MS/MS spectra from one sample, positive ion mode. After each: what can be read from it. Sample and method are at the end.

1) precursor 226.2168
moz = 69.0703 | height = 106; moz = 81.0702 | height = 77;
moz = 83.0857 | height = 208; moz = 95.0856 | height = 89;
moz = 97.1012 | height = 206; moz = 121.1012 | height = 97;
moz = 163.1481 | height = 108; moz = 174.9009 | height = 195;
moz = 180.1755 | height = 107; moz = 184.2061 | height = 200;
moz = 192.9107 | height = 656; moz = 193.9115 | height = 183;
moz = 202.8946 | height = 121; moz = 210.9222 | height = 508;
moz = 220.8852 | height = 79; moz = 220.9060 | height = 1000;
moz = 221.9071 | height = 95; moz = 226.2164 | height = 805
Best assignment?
Likely inorganic or metal-containing ion. Retention time: 10.2 min.

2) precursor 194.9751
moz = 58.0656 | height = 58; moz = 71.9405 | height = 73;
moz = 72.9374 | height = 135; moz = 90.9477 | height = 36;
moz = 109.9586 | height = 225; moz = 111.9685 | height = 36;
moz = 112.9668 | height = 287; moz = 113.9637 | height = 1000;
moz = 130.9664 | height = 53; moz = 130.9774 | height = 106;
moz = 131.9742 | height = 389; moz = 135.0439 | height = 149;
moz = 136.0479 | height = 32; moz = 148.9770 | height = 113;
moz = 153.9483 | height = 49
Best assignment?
Likely inorganic or metal-containing ion. Retention time: 10.4 min.

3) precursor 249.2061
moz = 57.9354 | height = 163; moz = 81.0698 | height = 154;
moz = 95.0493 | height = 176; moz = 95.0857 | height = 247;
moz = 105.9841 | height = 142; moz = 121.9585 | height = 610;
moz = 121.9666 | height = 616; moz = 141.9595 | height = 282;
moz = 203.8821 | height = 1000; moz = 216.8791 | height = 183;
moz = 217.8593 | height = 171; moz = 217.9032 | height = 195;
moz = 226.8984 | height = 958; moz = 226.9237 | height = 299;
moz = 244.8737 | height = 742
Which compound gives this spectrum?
Unknown. Retention time: 10.3 min.

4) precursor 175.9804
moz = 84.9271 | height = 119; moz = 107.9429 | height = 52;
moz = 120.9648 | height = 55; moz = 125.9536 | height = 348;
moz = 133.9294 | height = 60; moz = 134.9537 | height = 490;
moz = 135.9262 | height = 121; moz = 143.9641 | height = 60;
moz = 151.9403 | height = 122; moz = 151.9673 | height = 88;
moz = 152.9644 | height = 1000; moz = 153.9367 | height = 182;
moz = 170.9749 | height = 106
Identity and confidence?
Likely inorganic or metal-containing ion. Retention time: 10.2 min.

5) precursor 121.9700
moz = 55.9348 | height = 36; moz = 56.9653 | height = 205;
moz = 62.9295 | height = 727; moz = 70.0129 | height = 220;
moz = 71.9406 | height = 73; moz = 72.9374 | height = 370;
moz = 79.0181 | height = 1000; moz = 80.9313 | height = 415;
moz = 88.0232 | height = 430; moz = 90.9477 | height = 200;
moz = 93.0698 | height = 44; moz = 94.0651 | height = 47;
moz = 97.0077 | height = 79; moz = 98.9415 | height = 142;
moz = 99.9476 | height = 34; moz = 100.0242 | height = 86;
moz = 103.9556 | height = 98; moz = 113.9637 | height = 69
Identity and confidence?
Likely inorganic or metal-containing ion. Retention time: 10.2 min.

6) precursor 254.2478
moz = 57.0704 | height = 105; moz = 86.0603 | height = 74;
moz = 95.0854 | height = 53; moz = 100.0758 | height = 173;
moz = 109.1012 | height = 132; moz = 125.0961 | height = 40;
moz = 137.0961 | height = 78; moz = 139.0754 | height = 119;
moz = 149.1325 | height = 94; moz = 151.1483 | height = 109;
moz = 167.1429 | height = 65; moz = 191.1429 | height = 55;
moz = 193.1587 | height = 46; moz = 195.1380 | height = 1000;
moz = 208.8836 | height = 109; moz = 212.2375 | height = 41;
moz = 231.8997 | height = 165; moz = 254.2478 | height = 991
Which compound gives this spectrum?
Unassigned. Retention time: 10.3 min.

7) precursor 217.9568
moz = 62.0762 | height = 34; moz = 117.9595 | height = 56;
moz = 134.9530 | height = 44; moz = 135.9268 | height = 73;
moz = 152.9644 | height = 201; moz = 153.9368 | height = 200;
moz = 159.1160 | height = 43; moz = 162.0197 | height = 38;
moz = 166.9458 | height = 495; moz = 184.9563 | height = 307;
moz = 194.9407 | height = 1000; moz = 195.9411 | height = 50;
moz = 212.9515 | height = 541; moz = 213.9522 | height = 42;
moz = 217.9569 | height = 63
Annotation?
Likely inorganic or metal-containing ion. Retention time: 10.2 min.

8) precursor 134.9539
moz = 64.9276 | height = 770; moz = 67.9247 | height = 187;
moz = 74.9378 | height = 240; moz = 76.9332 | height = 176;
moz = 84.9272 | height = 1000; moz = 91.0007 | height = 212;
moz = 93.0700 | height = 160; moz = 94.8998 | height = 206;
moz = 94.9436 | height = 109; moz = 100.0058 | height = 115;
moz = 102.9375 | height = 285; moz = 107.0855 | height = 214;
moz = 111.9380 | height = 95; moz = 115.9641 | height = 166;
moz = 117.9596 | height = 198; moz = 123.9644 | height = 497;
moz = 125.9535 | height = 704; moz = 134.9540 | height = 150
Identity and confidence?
Likely inorganic or metal-containing ion. Retention time: 10.3 min.

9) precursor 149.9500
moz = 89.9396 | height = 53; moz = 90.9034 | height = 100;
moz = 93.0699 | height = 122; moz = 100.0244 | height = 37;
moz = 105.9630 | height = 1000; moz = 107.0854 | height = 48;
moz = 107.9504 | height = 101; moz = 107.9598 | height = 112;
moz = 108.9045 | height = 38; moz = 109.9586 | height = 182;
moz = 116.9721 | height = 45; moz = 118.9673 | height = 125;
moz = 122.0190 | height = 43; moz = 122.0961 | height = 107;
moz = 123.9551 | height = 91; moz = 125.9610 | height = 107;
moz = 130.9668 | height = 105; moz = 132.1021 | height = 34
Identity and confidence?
Likely inorganic or metal-containing ion. Retention time: 10.2 min.

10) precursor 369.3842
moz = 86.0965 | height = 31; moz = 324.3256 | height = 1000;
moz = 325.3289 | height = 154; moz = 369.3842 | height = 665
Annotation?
Mass differences fit C2H7N to 324.3256. Candidate ion formulas, none certain: C23H49N2O+ (score 0.35, explains 44%). Retention time: 10.2 min.

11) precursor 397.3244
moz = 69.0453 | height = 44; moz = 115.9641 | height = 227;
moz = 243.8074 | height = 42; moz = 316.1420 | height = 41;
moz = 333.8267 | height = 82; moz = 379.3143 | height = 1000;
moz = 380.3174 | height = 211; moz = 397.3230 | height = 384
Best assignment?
Mass differences fit H2O to 379.3143. Candidate ion formulas, none certain: C23H45N2OS+ (score 0.16, explains 43%). Retention time: 10.4 min.

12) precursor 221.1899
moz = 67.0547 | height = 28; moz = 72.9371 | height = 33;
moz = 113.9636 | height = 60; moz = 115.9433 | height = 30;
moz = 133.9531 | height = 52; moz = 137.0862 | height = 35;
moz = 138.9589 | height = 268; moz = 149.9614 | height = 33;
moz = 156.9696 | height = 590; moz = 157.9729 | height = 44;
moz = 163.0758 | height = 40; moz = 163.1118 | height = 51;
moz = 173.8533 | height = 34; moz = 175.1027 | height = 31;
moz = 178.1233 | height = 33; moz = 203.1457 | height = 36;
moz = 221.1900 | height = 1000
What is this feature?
Likely inorganic or metal-containing ion. Retention time: 10.2 min.

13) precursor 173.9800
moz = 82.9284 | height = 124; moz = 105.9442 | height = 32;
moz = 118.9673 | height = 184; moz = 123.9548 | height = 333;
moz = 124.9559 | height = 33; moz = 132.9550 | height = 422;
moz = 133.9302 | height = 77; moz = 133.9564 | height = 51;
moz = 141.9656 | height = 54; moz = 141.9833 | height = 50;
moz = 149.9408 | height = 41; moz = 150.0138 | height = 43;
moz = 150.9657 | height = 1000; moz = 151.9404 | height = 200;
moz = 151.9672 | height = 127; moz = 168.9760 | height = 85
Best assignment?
Likely inorganic or metal-containing ion. Retention time: 10.3 min.

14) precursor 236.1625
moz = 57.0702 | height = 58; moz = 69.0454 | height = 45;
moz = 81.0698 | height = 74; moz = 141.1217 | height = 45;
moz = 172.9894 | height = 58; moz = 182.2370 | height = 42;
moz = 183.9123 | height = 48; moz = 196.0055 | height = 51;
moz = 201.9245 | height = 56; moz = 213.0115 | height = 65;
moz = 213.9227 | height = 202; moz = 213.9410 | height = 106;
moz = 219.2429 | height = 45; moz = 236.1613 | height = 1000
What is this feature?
Unknown. Retention time: 10.2 min.

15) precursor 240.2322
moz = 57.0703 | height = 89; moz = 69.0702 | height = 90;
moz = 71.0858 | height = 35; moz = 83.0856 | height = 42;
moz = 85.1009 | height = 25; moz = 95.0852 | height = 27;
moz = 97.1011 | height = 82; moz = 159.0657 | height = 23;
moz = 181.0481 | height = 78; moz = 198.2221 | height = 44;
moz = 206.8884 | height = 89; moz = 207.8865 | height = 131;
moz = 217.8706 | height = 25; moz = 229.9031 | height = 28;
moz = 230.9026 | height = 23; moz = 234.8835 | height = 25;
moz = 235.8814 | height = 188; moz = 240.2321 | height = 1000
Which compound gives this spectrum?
Mass differences fit C2H2O to 198.2221. Ion formula probably C15H30NO+. Retention time: 10.3 min.

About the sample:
Mass spectrometer: Q Exactive
This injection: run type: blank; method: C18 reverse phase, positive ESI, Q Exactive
Project: ABX 3D Mouse Plates 17-21
